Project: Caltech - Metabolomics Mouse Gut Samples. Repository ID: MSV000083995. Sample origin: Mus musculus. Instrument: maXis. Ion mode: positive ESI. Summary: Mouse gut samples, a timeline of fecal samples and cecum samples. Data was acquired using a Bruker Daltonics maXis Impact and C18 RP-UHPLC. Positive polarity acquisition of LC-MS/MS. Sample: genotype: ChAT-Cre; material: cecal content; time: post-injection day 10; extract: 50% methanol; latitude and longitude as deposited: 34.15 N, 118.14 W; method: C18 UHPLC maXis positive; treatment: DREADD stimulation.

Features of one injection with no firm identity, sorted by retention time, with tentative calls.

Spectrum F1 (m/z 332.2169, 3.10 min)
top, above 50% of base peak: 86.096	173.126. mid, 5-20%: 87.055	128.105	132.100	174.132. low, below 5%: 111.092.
Tentatively Ser-Ile-Leu, CCC(C)C(NC(=O)C(N)CO)C(=O)NC(CC(C)C)C(=O)O or a related isomer (C15H29N3O5, [M+H]+).
Peak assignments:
m/z 173.126 C8H17N2O2+
m/z 132.100 C6H14NO2+
m/z 128.105 C7H14NO+
m/z 87.055 C3H7N2O+
m/z 86.096 C5H12N+
Chance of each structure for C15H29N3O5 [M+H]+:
Ser-Ile-Ile, CCC(C)C(NC(=O)C(NC(=O)C(N)CO)C(C)CC)C(=O)O, p=16%
Ser-Ile-Leu, CCC(C)C(NC(=O)C(N)CO)C(=O)NC(CC(C)C)C(=O)O, p=10%
Ser-Leu-Leu, CC(C)CC(NC(=O)C(CC(C)C)NC(=O)C(N)CO)C(=O)O, p=4%
Ser-Leu-Ile, CCC(C)C(NC(=O)C(CC(C)C)NC(=O)C(N)CO)C(=O)O, p=4%
not listed, p=66%

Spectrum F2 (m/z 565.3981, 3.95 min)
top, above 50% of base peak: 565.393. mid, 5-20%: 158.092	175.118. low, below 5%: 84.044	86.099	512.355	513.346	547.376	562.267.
Ion formula probably C30H53N4O6+. Class: Steroids and steroid derivatives.
Peak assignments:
m/z 565.393 C30H53N4O6+ (precursor)
m/z 512.355 C26H48N4O6+•
m/z 175.118 C6H15N4O2+
m/z 158.092 C6H12N3O2+
m/z 84.044 C4H6NO+

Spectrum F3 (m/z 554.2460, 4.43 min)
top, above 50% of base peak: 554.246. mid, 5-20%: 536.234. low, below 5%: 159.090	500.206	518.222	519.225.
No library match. Formula candidates: C31H30F2N7O+ (100% of fragment height); C28H31F3N7O2+ (100% of fragment height). Neutral losses: H2O to 536.234, 2 H2O to 518.222. Fragments with one fitting formula: 159.090 C10H11N2+.

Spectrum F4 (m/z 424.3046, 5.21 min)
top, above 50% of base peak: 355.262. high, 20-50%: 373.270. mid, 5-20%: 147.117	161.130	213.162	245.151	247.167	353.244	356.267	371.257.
Ion formula probably C24H42NO5+.
